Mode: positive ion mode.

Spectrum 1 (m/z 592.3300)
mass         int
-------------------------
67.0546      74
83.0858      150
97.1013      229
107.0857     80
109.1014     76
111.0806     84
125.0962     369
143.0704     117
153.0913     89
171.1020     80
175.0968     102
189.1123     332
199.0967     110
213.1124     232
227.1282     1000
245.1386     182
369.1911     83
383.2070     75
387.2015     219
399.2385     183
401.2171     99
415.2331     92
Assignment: Ion formula probably C28H50NO12+. Eluted at 274 s.
Peak assignments: 67.0546 = C5H7+ | 83.0858 = C6H11+ | 97.1013 = C7H13+ | 107.0857 = C8H11+ | 109.1014 = C8H13+ | 111.0806 = C7H11O+ | 143.0704 = C7H11O3+ | 153.0913 = C9H13O2+ | 171.1020 = C9H15O3+ | 175.0968 = C8H15O4+ | 189.1123 = C9H17O4+ | 199.0967 = C10H15O4+ | 213.1124 = C11H17O4+ | 227.1282 = C12H19O4+ | 245.1386 = C12H21O5+ | 369.1911 = C19H29O7+ | 383.2070 = C20H31O7+ | 387.2015 = C19H31O8+ | 399.2385 = C21H35O7+ loss of C7H15NO5 | 401.2171 = C20H33O8+ loss of C8H17NO4 | 415.2331 = C21H35O8+ loss of C7H15NO4

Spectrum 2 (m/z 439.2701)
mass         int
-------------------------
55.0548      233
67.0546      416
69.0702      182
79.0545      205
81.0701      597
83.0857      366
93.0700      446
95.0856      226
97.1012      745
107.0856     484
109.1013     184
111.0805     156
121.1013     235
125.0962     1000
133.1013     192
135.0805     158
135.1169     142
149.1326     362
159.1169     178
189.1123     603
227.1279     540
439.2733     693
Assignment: Formula candidates: C24H39O7+ 0.47. Low-mass fragments fit 159.1169 C12H15+, 149.1326 C11H17+, 109.1013 C8H13+, 107.0856 C8H11+, 97.1012 C7H13+, 95.0856 C7H11+, 93.0700 C7H9+, 83.0857 C6H11+, 81.0701 C6H9+, 79.0545 C6H7+, 69.0702 C5H9+, 67.0546 C5H7+, 55.0548 C4H7+. Eluted at 268 s.

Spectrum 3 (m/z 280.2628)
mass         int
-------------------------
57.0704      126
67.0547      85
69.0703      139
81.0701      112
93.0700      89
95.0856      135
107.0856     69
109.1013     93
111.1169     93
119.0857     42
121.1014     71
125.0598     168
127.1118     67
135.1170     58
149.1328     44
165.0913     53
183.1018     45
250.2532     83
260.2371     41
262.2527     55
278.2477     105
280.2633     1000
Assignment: Ion formula probably C18H34NO+. (p = 0.87). Eluted at 275 s.
Peak assignments: 57.0704 = C4H9+ | 67.0547 = C5H7+ | 69.0703 = C5H9+ | 81.0701 = C6H9+ loss of C12H25NO | 93.0700 = C7H9+ loss of C11H25NO | 95.0856 = C7H11+ loss of C11H23NO | 107.0856 = C8H11+ loss of C10H23NO | 109.1013 = C8H13+ loss of C10H21NO | 111.1169 = C8H15+ loss of C10H19NO | 119.0857 = C9H11+ loss of C9H23NO | 127.1118 = C8H15O+ loss of C10H19N | 149.1328 = C11H17+ loss of C7H17NO | 250.2532 = C17H32N+ loss of CH2O | 262.2527 = C18H32N+ loss of H2O | 280.2633 = precursor

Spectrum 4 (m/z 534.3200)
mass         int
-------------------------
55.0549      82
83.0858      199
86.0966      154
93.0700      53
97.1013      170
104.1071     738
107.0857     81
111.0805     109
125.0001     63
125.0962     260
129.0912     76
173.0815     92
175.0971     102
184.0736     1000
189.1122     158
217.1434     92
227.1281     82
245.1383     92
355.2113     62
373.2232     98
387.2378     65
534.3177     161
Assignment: C26H49NO8P+; most likely C26H48NO8P as [M+H]+. No structure assigned. (p = 0.77). Eluted at 270 s.
Peak assignments: 55.0549 = C4H7+ | 83.0858 = C6H11+ | 86.0966 = C5H12N+ | 93.0700 = C7H9+ | 97.1013 = C7H13+ | 104.1071 = C5H14NO+ | 107.0857 = C8H11+ | 111.0805 = C7H11O+ | 125.0001 = C2H6O4P+ | 129.0912 = C7H13O2+ | 173.0815 = C8H13O4+ | 175.0971 = C8H15O4+ | 184.0736 = C5H15NO4P+ | 189.1122 = C9H17O4+ | 217.1434 = C11H21O4+ | 227.1281 = C12H19O4+ | 245.1383 = C12H21O5+ | 534.3177 = precursor

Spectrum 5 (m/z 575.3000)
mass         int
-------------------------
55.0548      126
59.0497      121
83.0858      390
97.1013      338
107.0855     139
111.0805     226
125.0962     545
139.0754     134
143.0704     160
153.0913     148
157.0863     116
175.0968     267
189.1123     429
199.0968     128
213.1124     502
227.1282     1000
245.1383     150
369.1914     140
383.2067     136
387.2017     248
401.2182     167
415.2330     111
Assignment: Low-mass fragments fit 157.0863 C8H13O3+, 107.0855 C8H11+, 97.1013 C7H13+, 83.0858 C6H11+, 59.0497 C3H7O+, 55.0548 C4H7+. Eluted at 274 s.

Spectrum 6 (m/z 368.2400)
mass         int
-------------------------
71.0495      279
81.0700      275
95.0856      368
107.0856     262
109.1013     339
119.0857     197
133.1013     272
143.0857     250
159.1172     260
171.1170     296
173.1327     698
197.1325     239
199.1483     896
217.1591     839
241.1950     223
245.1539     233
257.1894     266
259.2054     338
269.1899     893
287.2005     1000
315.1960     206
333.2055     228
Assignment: Ion formula probably C18H35NNaO5+. Another ion of the same compound would help confirm this. (p = 0.77). Eluted at 273 s.
Peak assignments: 71.0495 = C4H7O+ | 81.0700 = C6H9+ | 95.0856 = C7H11+ | 107.0856 = C8H11+ | 109.1013 = C8H13+ | 119.0857 = C9H11+ | 143.0857 = C11H11+ | 159.1172 = C12H15+ | 171.1170 = C13H15+ loss of C5H20NNaO5 | 173.1327 = C13H17+ loss of C5H18NNaO5 | 197.1325 = C15H17+ loss of C3H18NNaO5 | 199.1483 = C15H19+ loss of C3H16NNaO5 | 217.1591 = C15H21O+ loss of C3H14NNaO4 | 245.1539 = C16H21O2+ loss of C2H14NNaO3

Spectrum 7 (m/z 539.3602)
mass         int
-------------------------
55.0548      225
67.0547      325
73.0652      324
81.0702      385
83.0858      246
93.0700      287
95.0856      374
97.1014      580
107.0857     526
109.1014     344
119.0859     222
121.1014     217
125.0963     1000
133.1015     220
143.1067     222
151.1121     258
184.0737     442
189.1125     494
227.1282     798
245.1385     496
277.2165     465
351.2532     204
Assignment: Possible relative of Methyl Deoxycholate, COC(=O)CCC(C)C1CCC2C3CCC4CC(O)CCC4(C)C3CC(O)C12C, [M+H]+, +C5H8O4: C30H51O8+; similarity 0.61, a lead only. Formula candidates: C30H51O8+ 0.39. Low-mass fragments fit 151.1121 C10H15O+, 119.0859 C9H11+, 109.1014 C8H13+, 107.0857 C8H11+, 97.1014 C7H13+, 95.0856 C7H11+, 93.0700 C7H9+, 83.0858 C6H11+, 81.0702 C6H9+, 73.0652 C4H9O+, 67.0547 C5H7+, 55.0548 C4H7+. Eluted at 269 s.

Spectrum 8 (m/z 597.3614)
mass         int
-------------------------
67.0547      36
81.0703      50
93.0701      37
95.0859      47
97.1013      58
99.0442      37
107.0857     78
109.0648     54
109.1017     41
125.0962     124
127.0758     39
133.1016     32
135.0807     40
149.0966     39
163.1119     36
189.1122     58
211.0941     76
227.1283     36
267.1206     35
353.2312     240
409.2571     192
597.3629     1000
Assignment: [M+H]+ of C33H48N4O6; best candidate, uncertain: Stercobilinogen, CCC1C(=O)NC(Cc2[nH]c(Cc3[nH]c(CC4NC(=O)C(C)C4CC)c(C)c3CCC(=O)O)c(CCC(=O)O)c2C)C1C. This scan alone may not settle the call. (p = 0.53). Eluted at 268 s.
Ranked candidates for C33H48N4O6 [M+H]+: Stercobilinogen, CCC1C(=O)NC(Cc2[nH]c(Cc3[nH]c(CC4NC(=O)C(C)C4CC)c(C)c3CCC(=O)O)c(CCC(=O)O)c2C)C1C: 0.53 | other: 0.47
Peak assignments: 67.0547 = C5H7+ | 81.0703 = C6H9+ | 93.0701 = C7H9+ | 95.0859 = C7H11+ | 97.1013 = C7H13+ | 99.0442 = C5H7O2+ | 107.0857 = C8H11+ | 109.0648 = C7H9O+ | 109.1017 = C8H13+ | 127.0758 = C7H11O2+ | 135.0807 = C9H11O+ | 149.0966 = C10H13O+ | 163.1119 = C11H15O+ | 189.1122 = C9H17O4+ | 211.0941 = C9H13N3O3+• | 267.1206 = C12H17N3O4+• | 597.3629 = precursor

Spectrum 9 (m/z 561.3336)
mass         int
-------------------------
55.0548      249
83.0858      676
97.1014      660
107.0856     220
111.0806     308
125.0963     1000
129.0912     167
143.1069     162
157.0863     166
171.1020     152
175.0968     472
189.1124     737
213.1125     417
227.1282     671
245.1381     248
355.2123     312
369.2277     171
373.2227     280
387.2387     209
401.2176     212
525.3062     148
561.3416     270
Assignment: Low-mass fragments fit 171.1020 C9H15O3+, 157.0863 C8H13O3+, 143.1069 C8H15O2+, 107.0856 C8H11+, 97.1014 C7H13+, 83.0858 C6H11+, 55.0548 C4H7+. Eluted at 276 s.

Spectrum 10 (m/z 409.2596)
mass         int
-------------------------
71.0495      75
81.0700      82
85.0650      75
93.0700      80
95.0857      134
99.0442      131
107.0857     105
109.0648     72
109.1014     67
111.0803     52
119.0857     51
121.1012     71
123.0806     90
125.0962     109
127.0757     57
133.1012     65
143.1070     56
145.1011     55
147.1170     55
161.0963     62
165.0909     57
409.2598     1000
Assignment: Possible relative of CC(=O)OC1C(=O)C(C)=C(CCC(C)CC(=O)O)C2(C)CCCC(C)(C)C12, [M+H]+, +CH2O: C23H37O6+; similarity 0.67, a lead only. Formula candidates: C23H37O6+ 0.74; C24H33N4O2+ 0.11. Top candidate: [M+H]+ of C23H36O6. Under C23H37O6+: fragment formulas: 165.0909 C10H13O2+, 161.0963 C11H13O+, 147.1170 C11H15+, 145.1011 C11H13+, 143.1070 C8H15O2+, 127.0757 C7H11O2+, 123.0806 C8H11O+, 119.0857 C9H11+, 111.0803 C7H11O+, 109.1014 C8H13+, 109.0648 C7H9O+, 107.0857 C8H11+, 99.0442 C5H7O2+, 95.0857 C7H11+, 93.0700 C7H9+, 85.0650 C5H9O+, 81.0700 C6H9+, 71.0495 C4H7O+. Eluted at 273 s.

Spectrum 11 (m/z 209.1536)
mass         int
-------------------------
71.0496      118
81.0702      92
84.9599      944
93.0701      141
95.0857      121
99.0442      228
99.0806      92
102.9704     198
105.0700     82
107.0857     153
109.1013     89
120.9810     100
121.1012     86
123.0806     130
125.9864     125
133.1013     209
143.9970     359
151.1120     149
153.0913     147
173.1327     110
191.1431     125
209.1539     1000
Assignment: C13H21O2+; most likely C13H20O2 as [M+H]+. No structure assigned. Eluted at 269 s.

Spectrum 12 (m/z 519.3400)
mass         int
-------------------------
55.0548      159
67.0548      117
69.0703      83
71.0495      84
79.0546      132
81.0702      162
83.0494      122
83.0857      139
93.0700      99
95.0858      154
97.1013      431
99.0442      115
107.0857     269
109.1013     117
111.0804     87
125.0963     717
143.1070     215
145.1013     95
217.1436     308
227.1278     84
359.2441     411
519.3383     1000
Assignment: Formula candidates: C29H47N2O6+ 0.32. Low-mass fragments fit 145.1013 C11H13+, 143.1070 C8H15O2+, 109.1013 C8H13+, 107.0857 C8H11+, 97.1013 C7H13+, 95.0858 C7H11+, 93.0700 C7H9+, 83.0857 C6H11+, 83.0494 C5H7O+, 81.0702 C6H9+, 79.0546 C6H7+, 71.0495 C4H7O+, 69.0703 C5H9+, 67.0548 C5H7+, 55.0548 C4H7+. Eluted at 272 s.

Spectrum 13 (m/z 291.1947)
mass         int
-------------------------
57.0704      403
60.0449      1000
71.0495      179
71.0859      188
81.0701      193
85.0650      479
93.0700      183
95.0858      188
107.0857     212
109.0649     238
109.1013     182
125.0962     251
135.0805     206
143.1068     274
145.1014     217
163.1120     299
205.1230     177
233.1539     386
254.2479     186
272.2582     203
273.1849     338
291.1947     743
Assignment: Ion formula C18H27O3+; adduct and structure open. (p = 0.99). Eluted at 267 s.
Peak assignments: 57.0704 = C4H9+ | 71.0495 = C4H7O+ | 71.0859 = C5H11+ | 81.0701 = C6H9+ | 85.0650 = C5H9O+ | 93.0700 = C7H9+ loss of C11H18O3 | 95.0858 = C7H11+ loss of C11H16O3 | 107.0857 = C8H11+ loss of C10H16O3 | 109.0649 = C7H9O+ loss of C11H18O2 | 109.1013 = C8H13+ loss of C10H14O3 | 135.0805 = C9H11O+ loss of C9H16O2 | 143.1068 = C8H15O2+ loss of C10H12O | 145.1014 = C11H13+ loss of C7H14O3 | 163.1120 = C11H15O+ loss of C7H12O2 | 205.1230 = C13H17O2+ loss of C5H10O | 233.1539 = C15H21O2+ loss of C3H6O | 273.1849 = C18H25O2+ loss of H2O | 291.1947 = precursor

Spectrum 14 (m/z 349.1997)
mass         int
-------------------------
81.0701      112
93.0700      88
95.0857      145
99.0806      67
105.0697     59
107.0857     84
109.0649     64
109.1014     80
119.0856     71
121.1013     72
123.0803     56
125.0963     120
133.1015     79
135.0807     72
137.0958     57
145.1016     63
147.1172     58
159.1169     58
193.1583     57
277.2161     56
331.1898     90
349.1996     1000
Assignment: Ion formula probably C20H29O5+. (p = 0.84). Eluted at 271 s.
Peak assignments: 81.0701 = C6H9+ | 93.0700 = C7H9+ | 95.0857 = C7H11+ | 99.0806 = C6H11O+ | 105.0697 = C8H9+ | 107.0857 = C8H11+ | 109.0649 = C7H9O+ | 109.1014 = C8H13+ | 119.0856 = C9H11+ | 123.0803 = C8H11O+ | 135.0807 = C9H11O+ | 137.0958 = C9H13O+ | 145.1016 = C11H13+ | 147.1172 = C11H15+ | 159.1169 = C12H15+ loss of C8H14O5 | 193.1583 = C13H21O+ loss of C7H8O4 | 277.2161 = C18H29O2+ loss of C2O3 | 331.1898 = C20H27O4+ loss of H2O | 349.1996 = precursor

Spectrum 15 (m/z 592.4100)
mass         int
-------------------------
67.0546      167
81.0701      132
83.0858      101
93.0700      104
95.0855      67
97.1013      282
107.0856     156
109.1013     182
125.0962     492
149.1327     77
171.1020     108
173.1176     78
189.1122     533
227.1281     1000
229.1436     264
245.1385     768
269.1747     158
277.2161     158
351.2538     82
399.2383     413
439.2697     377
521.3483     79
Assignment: Low-mass fragments fit 173.1176 C9H17O3+, 171.1020 C9H15O3+, 149.1327 C11H17+, 109.1013 C8H13+, 107.0856 C8H11+, 97.1013 C7H13+, 95.0855 C7H11+, 93.0700 C7H9+, 83.0858 C6H11+, 81.0701 C6H9+, 67.0546 C5H7+. Eluted at 268 s.

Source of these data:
Organism or sample type: Homo sapiens
Mass spectrometer: Q Exactive
Method: C18 positive ESI, Q Exactive
Material: vagina
Clinical group: healthy
Extract: ethanol-water (9:1)
Data set: Amerindians UrbanizationGradient
Accession: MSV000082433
